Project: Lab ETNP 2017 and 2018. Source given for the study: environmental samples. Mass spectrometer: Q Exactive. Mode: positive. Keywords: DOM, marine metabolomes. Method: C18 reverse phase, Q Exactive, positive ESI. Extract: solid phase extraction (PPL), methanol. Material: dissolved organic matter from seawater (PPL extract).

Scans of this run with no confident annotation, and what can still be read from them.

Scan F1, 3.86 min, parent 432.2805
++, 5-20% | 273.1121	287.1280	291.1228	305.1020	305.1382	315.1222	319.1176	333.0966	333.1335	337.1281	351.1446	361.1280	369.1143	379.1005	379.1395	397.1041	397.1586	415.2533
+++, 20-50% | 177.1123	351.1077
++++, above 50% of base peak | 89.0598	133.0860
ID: [M+NH4]+ of C18H38O10; probably Nonaethylene glycol, OCCOCCOCCOCCOCCOCCOCCOCCOCCO or a near isomer.
Possible structures for C18H38O10 [M+NH4]+ (probability): Nonaethylene glycol, OCCOCCOCCOCCOCCOCCOCCOCCOCCO (0.45); something else (0.55)
Assigned peaks: m/z 415.2533 C18H39O10+ (loss of NH3); m/z 177.1123 C8H17O4+; m/z 133.0860 C6H13O3+; m/z 89.0598 C4H9O2+

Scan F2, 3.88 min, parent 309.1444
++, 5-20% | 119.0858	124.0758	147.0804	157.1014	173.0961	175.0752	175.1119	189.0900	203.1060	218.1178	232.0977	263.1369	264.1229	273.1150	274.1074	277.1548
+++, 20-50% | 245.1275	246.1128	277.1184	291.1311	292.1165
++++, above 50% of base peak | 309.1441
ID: Composition C15H21N2O5+; not identified further.
Assigned peaks: m/z 309.1441 precursor; m/z 277.1184 C14H17N2O4+ (loss of CH4O); m/z 274.1074 C15H16NO4+ (loss of H2O + NH3); m/z 264.1229 C14H18NO4+ (loss of CH3NO); m/z 246.1128 C14H16NO3+ (loss of CH5NO2); m/z 232.0977 C13H14NO3+ (loss of C2H7NO2); m/z 218.1178 C13H16NO2+ (loss of C2H5NO3); m/z 203.1060 C13H15O2+; m/z 175.1119 C12H15O+; m/z 175.0752 C11H11O2+; m/z 173.0961 C12H13O+; m/z 157.1014 C12H13+; m/z 147.0804 C10H11O+; m/z 124.0758 C7H10NO+; m/z 119.0858 C9H11+

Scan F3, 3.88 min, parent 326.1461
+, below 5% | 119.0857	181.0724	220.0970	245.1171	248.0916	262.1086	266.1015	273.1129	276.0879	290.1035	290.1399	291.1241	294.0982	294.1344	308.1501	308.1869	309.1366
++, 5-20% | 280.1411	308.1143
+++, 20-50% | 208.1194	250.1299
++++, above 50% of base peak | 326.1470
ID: Neutral losses: CH2O2 to 280.1411. Low-mass fragments fit 119.0857 C9H11+. No formula scored well. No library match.

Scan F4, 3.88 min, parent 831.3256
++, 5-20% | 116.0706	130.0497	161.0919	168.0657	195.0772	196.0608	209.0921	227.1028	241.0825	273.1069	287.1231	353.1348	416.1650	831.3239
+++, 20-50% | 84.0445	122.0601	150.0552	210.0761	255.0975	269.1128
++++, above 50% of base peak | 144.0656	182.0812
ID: Ion formula probably C34H51N6O18+.
Assigned peaks: m/z 831.3239 precursor; m/z 287.1231 C12H19N2O6+; m/z 273.1069 C9H15N5O5+•; m/z 269.1128 C12H17N2O5+; m/z 255.0975 C11H15N2O5+; m/z 227.1028 C10H15N2O4+; m/z 210.0761 C10H12NO4+; m/z 209.0921 C10H13N2O3+; m/z 196.0608 C9H10NO4+; m/z 195.0772 C9H11N2O3+; m/z 182.0812 C9H12NO3+; m/z 168.0657 C8H10NO3+; m/z 161.0919 C6H13N2O3+; m/z 150.0552 C8H8NO2+; m/z 144.0656 C6H10NO3+; m/z 130.0497 C5H8NO3+; m/z 122.0601 C7H8NO+; m/z 116.0706 C5H10NO2+; m/z 84.0445 C4H6NO+

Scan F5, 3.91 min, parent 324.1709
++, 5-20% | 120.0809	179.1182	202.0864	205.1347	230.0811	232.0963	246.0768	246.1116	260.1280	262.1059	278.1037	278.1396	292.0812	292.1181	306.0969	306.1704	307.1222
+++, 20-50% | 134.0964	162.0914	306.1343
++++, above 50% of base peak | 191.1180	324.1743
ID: Low-mass fragments fit 134.0964 C9H12N+, 120.0809 C8H10N+. Formula candidates: C19H22N3O2+ (score 0.18, explains 43%). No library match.

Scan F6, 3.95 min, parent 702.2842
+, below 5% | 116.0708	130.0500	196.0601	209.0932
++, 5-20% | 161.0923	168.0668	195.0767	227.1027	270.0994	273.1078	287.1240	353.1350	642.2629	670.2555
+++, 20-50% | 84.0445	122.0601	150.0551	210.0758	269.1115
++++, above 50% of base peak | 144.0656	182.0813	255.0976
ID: Ion formula probably C29H44N5O15+.
Assigned peaks: m/z 670.2555 C28H40N5O14+ (loss of CH4O); m/z 642.2629 C27H40N5O13+ (loss of C2H4O2); m/z 353.1350 C16H21N2O7+; m/z 287.1240 C12H19N2O6+; m/z 273.1078 C11H17N2O6+; m/z 270.0994 C13H12N5O2+; m/z 255.0976 C11H15N2O5+; m/z 227.1027 C10H15N2O4+; m/z 210.0758 C10H12NO4+; m/z 209.0932 C10H13N2O3+; m/z 196.0601 C9H10NO4+; m/z 195.0767 C9H11N2O3+; m/z 182.0813 C9H12NO3+; m/z 161.0923 C6H13N2O3+; m/z 150.0551 C8H8NO2+; m/z 144.0656 C6H10NO3+; m/z 130.0500 C5H8NO3+; m/z 122.0601 C7H8NO+; m/z 116.0708 C5H10NO2+; m/z 84.0445 C4H6NO+

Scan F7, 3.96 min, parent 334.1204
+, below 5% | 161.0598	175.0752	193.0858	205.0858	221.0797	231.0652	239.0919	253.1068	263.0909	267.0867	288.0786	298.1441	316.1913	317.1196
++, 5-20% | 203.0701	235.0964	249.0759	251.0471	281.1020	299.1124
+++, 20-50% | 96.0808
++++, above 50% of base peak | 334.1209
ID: Probably not a sample metabolite as such: calcium adduct ion, CaC15H22N2O4+.

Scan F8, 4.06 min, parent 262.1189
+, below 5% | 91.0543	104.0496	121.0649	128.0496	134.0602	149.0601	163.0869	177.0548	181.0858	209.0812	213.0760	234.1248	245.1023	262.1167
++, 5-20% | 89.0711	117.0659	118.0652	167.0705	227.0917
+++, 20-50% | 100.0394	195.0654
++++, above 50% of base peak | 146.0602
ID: Likely formula C13H15N3O3 ([M+H]+, ion C13H16N3O3+).
Assigned peaks: m/z 262.1167 precursor; m/z 167.0705 C9H11O3+ (loss of C4H5N3); m/z 146.0602 C9H8NO+; m/z 134.0602 C8H8NO+; m/z 121.0649 C8H9O+; m/z 118.0652 C8H8N+; m/z 117.0659 C4H9N2O2+; m/z 100.0394 C4H6NO2+; m/z 89.0711 C3H9N2O+

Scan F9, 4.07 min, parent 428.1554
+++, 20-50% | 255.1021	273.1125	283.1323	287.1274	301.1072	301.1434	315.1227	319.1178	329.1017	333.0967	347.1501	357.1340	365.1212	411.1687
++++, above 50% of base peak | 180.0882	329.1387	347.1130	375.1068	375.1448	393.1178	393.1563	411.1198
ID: Likely formula C19H22O10 ([M+NH4]+, ion C19H26NO10+).
Assigned peaks: m/z 393.1178 C19H21O9+ (loss of H2O + NH3); m/z 375.1068 C19H19O8+ (loss of 2 H2O + NH3); m/z 347.1130 C18H19O7+ (loss of CH7NO3); m/z 333.0967 C17H17O7+ (loss of C2H9NO3); m/z 329.1017 C18H17O6+ (loss of CH9NO4); m/z 319.1178 C17H19O6+; m/z 315.1227 C18H19O5+; m/z 301.1434 C18H21O4+; m/z 301.1072 C17H17O5+; m/z 287.1274 C17H19O4+; m/z 283.1323 C18H19O3+; m/z 273.1125 C16H17O4+; m/z 255.1021 C16H15O3+

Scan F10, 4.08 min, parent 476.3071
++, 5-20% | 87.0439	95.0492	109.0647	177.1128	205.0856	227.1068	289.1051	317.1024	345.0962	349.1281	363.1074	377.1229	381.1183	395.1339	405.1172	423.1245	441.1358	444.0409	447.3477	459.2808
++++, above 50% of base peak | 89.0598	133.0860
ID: [M+NH4]+ of C20H42O11, probably decaethylene glycol, OCCOCCOCCOCCOCCOCCOCCOCCOCCOCCO. Class: Organooxygen compounds.
Possible structures for C20H42O11 [M+NH4]+ (probability): decaethylene glycol, OCCOCCOCCOCCOCCOCCOCCOCCOCCOCCO (0.85); something else (0.15)
Assigned peaks: m/z 459.2808 C20H43O11+ (loss of NH3); m/z 227.1068 C15H15O2+; m/z 205.0856 C12H13O3+; m/z 177.1128 C8H17O4+ from *CCOCCOCCOCCO; m/z 133.0860 C6H13O3+ from *CCOCCOCCO; m/z 109.0647 C7H9O+; m/z 95.0492 C6H7O+; m/z 89.0598 C4H9O2+ from *CCOCCO; m/z 87.0439 C4H7O2+

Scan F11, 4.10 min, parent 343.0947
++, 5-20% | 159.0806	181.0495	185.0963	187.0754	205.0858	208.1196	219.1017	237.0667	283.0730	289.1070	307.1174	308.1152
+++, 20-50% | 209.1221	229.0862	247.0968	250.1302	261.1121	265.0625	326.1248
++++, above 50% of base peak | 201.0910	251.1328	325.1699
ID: Likely formula C16H19ClO6 ([M+H]+, ion C16H20ClO6+).
Assigned peaks: m/z 307.1174 C16H19O6+ (loss of HCl); m/z 289.1070 C16H17O5+ (loss of H3ClO); m/z 283.0730 C14H16ClO4+ (loss of C2H4O2); m/z 265.0625 C14H14ClO3+ (loss of C2H6O3); m/z 261.1121 C15H17O4+ (loss of CH3ClO2); m/z 247.0968 C14H15O4+ (loss of C2H5ClO2); m/z 229.0862 C14H13O3+; m/z 219.1017 C13H15O3+; m/z 205.0858 C12H13O3+; m/z 201.0910 C13H13O2+; m/z 187.0754 C12H11O2+; m/z 185.0963 C13H13O+; m/z 181.0495 C9H9O4+; m/z 159.0806 C11H11O+

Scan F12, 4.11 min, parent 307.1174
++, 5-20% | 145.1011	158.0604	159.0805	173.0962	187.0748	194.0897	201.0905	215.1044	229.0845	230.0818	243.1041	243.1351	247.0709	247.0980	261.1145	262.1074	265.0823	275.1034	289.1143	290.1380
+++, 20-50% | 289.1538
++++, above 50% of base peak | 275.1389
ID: Low-mass fragments fit 145.1011 C11H13+. No formula scored well. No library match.

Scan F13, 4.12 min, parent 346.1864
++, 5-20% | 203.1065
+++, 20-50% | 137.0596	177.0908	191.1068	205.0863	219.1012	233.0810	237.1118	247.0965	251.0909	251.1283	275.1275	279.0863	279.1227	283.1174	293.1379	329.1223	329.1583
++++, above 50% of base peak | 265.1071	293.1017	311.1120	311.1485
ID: Likely formula C16H24O7 ([M+NH4]+, ion C16H28NO7+).
Assigned peaks: m/z 311.1485 C16H23O6+ (loss of H2O + NH3); m/z 293.1379 C16H21O5+ (loss of 2 H2O + NH3); m/z 283.1174 C14H19O6+ (loss of C2H9NO); m/z 279.1227 C15H19O5+ (loss of CH9NO2); m/z 275.1275 C16H19O4+ (loss of H9NO3); m/z 265.1071 C14H17O5+ (loss of C2H11NO2); m/z 251.1283 C14H19O4+ (loss of C2H9NO3); m/z 251.0909 C13H15O5+ (loss of C3H13NO2); m/z 247.0965 C14H15O4+ (loss of C2H13NO3); m/z 237.1118 C13H17O4+; m/z 233.0810 C13H13O4+; m/z 219.1012 C13H15O3+; m/z 203.1065 C13H15O2+; m/z 177.0908 C11H13O2+; m/z 137.0596 C8H9O2+

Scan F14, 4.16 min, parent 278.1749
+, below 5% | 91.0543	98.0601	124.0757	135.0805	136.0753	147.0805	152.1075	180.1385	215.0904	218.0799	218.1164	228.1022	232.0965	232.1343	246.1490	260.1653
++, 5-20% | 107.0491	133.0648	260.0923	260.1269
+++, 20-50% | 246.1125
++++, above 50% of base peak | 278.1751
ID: Ion formula probably C16H24NO3+.

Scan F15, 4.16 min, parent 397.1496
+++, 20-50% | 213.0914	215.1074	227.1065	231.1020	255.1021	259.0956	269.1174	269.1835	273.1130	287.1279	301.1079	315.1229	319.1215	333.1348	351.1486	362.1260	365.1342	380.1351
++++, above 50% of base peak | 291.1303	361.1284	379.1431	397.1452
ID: Neutral losses: 2 H2O to 361.1284. No formula scored well. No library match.

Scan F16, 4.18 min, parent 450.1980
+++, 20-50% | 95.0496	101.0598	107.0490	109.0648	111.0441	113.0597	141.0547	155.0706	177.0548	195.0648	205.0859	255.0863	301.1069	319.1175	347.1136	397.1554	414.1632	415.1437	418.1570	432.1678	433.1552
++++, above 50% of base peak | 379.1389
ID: Ion formula probably C19H32NO11+.
Possible structures for C19H28O11 [M+NH4]+ (probability): COc1ccc(OC2OC(C)C(O)C(O)C2OC2OC(CO)C(O)C(O)C2O)cc1 (0.13); COc1ccc(OC2OC(C)C(OC3OC(CO)C(O)C(O)C3O)C(O)C2O)cc1 (0.03); something else (0.84)
Assigned peaks: m/z 379.1389 C19H23O8+ (loss of H9NO3); m/z 347.1136 C18H19O7+; m/z 319.1175 C17H19O6+; m/z 301.1069 C17H17O5+; m/z 255.0863 C12H15O6+; m/z 205.0859 C12H13O3+; m/z 195.0648 C10H11O4+; m/z 177.0548 C10H9O3+; m/z 155.0706 C8H11O3+; m/z 141.0547 C7H9O3+; m/z 113.0597 C6H9O2+; m/z 111.0441 C6H7O2+; m/z 109.0648 C7H9O+; m/z 107.0490 C7H7O+; m/z 101.0598 C5H9O2+; m/z 95.0496 C6H7O+

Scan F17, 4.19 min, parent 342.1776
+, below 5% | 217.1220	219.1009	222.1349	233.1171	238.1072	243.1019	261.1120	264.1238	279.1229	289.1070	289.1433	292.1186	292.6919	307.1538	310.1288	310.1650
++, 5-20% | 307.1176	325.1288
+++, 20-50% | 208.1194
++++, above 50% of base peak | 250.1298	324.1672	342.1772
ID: Ion formula probably C14H24N5O5+.
Assigned peaks: m/z 342.1772 precursor; m/z 324.1672 C14H22N5O4+ (loss of H2O); m/z 250.1298 C11H16N5O2+ (loss of C3H8O3); m/z 208.1194 C9H14N5O+

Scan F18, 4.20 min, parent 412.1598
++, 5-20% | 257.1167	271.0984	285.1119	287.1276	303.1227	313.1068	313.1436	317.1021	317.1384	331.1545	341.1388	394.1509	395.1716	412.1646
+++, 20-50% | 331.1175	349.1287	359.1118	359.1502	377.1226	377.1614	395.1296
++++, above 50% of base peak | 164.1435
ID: Composition C19H26NO9+; not identified further. This scan alone may not settle the call.
Assigned peaks: m/z 412.1646 precursor; m/z 394.1509 C19H24NO8+ (loss of H2O); m/z 377.1226 C19H21O8+ (loss of H2O + NH3); m/z 359.1118 C19H19O7+ (loss of 2 H2O + NH3); m/z 349.1287 C18H21O7+ (loss of CH5NO2); m/z 331.1175 C18H19O6+ (loss of CH7NO3); m/z 317.1384 C18H21O5+ (loss of CH5NO4); m/z 317.1021 C17H17O6+ (loss of C2H9NO3); m/z 313.1068 C18H17O5+ (loss of CH9NO4); m/z 303.1227 C17H19O5+; m/z 287.1276 C17H19O4+; m/z 285.1119 C17H17O4+; m/z 257.1167 C16H17O3+; m/z 164.1435 C11H18N+

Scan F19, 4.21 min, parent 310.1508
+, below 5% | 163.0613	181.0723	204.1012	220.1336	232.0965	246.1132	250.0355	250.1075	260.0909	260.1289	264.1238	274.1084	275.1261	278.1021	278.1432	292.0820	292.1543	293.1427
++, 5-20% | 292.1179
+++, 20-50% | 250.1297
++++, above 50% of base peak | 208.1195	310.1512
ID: Ion formula probably C13H20N5O4+.
Assigned peaks: m/z 310.1512 precursor; m/z 250.1297 C11H16N5O2+ (loss of C2H4O2); m/z 208.1195 C9H14N5O+; m/z 181.0723 C7H9N4O2+

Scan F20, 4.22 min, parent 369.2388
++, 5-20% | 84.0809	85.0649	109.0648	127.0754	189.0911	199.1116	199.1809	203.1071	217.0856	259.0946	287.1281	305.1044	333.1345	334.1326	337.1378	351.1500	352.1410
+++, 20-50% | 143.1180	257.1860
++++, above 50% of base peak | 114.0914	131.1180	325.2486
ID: Neutral losses: CO2 to 325.2486. Low-mass fragments fit 143.1180 C7H15N2O+, 131.1180 C6H15N2O+, 127.0754 C7H11O2+, 114.0914 C6H12NO+, 109.0648 C7H9O+, 85.0649 C5H9O+, 84.0809 C5H10N+. Often a marker: 84.0809 (lysine or pipecolate immonium); isomers are possible. Formula candidates: C19H33N2O5+ (score 0.30, explains 65%). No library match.

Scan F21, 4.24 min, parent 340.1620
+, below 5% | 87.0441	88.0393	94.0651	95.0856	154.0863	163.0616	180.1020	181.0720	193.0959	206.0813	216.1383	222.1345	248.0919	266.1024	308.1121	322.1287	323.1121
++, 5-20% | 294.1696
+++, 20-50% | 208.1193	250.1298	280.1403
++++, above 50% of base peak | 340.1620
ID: Neutral losses: C2H4O2 to 280.1403, C5H8O4 to 208.1193. Low-mass fragments fit 94.0651 C6H8N+. No formula scored well. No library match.

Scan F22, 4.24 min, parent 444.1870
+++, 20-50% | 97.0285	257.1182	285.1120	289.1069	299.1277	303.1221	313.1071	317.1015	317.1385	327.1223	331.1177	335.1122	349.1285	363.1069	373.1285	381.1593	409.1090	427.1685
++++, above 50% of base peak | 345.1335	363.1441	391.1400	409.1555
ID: Low-mass fragments fit 97.0285 C5H5O2+. No formula scored well. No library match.
